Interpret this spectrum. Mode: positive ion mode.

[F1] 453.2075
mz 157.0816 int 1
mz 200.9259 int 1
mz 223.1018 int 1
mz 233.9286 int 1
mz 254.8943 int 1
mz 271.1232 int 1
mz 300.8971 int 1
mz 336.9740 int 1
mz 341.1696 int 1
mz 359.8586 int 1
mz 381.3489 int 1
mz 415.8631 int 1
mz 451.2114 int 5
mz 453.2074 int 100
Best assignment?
Ion formula probably C18H38KO10+. This ion alone may not settle the call. Elutes at 156 s.

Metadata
Organism or sample type: Homo sapiens
Acquired on: maXis
Preparation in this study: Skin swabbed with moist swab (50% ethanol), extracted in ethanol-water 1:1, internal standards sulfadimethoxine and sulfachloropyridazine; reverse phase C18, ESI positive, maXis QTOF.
Sample metadata: clinical group: healthy; extract: ethanol-water 1:1; method: C18 reverse phase, ESI positive, maXis; material: facial skin swab
Study: Shiseido skin samples
Repository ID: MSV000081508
